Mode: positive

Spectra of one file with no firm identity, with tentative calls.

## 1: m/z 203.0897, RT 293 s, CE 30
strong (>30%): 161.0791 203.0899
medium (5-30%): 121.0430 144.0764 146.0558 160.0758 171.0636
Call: The ion is C12H12NO2+. What was isolated is the M+1 isotope of that ion.

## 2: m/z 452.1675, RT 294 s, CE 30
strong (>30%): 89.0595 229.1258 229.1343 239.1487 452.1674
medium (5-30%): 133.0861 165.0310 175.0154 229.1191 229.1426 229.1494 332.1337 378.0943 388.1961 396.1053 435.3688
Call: Neutral losses: C4H8 to 396.1053. Fragments with one fitting formula: 133.0861 C6H13O3+, 89.0595 C4H9O2+.

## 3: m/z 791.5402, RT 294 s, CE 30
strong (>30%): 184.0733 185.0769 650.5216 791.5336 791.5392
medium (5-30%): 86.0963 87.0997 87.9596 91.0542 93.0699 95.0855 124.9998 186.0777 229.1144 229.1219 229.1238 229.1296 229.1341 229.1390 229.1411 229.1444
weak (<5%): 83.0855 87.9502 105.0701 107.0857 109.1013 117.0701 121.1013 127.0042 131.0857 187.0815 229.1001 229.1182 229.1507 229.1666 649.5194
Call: The ion is C45H77NO8P+. What was isolated is the M+1 isotope of that ion.

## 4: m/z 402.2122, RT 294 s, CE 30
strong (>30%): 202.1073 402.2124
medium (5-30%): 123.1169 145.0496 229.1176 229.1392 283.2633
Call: Fragments with one fitting formula: 145.0496 C6H9O4+, 123.1169 C9H15+.

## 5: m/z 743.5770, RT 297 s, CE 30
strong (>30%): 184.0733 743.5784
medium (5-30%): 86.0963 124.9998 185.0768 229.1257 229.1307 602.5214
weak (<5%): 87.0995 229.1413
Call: Probably PC O-34:3, C42H80NO7P, as [M+H]+. What was isolated is the M+1 isotope of that ion. Estimated probability 0.82.

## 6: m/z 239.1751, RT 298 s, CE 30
strong (>30%): 89.0595 123.1167 [C9H15+] 166.0861 [C9H12NO2+] 229.1296 239.1752 [C13H23N2O2+ (precursor)]
medium (5-30%): 59.0491 [C3H7O+] 81.0697 [C6H9+] 133.0858 229.1209 229.1371
weak (<5%): 95.0854 [C7H11+] 177.1120
Call: C13H23N2O2+; most likely C13H22N2O2 as [M+H]+. No structure assigned. Estimated probability 0.74.
Candidates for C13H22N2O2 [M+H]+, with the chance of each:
- 1-(2,2,6,6-tetramethylpiperidin-4-yl)pyrrolidine-2,5-dione, CC1(C)CC(N2C(=O)CCC2=O)CC(C)(C)N1 (0.43)
- 1-(2,2,6,6-tetramethylpiperidin-4-yl)pyrrolidine-2,4-dione, CC1(C)CC(N2CC(=O)CC2=O)CC(C)(C)N1 (0.21)
- 3-(2,2,6,6-tetramethylpiperidin-4-yl)pyrrolidine-2,5-dione, CC1(C)CC(C2CC(=O)NC2=O)CC(C)(C)N1 (0.10)
- not listed (0.26)

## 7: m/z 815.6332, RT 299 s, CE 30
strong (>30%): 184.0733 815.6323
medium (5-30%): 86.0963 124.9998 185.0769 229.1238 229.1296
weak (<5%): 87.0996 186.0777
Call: Probably PC 38:2, C46H88NO8P, as [M+H]+. What was isolated is the M+1 isotope of that ion. Estimated probability 0.88.

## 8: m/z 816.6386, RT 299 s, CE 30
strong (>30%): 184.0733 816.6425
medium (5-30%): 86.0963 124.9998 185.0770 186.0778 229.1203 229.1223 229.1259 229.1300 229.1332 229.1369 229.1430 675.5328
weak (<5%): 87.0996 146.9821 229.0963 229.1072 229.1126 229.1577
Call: Probably PC 38:2, C46H88NO8P, as [M+H]+. What was isolated is the M+2 isotope of that ion. Estimated probability 0.86.

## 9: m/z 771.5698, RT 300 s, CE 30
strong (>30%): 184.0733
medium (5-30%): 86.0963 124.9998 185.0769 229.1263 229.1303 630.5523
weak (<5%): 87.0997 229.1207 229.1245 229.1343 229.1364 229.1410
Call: Ion formula probably C43H81NO8P+. Class: Glycerophospholipids. What was isolated is the M+1 isotope of that ion. Estimated probability 0.87.

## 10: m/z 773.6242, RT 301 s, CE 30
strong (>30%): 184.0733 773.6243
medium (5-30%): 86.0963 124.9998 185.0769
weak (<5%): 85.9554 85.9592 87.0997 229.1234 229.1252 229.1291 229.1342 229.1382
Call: [M+H]+ of PC O-36:2, C44H86NO7P. What was isolated is the M+1 isotope of that ion. Estimated probability 0.92.

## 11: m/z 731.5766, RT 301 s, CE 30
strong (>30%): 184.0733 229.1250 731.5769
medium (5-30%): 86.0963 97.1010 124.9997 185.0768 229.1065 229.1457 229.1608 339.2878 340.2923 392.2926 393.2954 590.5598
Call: The ion is C41H81NO7P+. Class: Glycerophospholipids. What was isolated is the M+1 isotope of that ion. Estimated probability 0.98.

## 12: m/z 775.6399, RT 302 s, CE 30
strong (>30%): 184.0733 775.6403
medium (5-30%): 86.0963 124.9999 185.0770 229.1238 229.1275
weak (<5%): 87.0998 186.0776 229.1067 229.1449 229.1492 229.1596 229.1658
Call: [M+H]+ of PC O-36:1, C44H88NO7P. What was isolated is the M+1 isotope of that ion. Estimated probability 0.91.

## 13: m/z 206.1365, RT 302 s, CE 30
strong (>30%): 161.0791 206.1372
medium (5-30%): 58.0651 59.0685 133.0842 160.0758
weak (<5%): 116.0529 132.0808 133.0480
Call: The ion is C12H17N2O+. What was isolated is the M+1 isotope of that ion.

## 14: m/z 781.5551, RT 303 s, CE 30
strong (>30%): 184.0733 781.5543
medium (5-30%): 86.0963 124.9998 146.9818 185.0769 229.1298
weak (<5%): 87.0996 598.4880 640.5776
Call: Probably PC 36:5, C44H78NO8P, as [M+H]+. What was isolated is the M+1 isotope of that ion. Estimated probability 0.87.

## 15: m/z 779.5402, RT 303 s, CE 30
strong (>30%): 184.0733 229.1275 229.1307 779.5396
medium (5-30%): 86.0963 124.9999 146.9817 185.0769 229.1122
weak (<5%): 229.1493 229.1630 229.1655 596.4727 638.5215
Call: Ion formula probably C44H77NO8P+. Class: Glycerophospholipids. What was isolated is the M+1 isotope of that ion. Estimated probability 0.83.
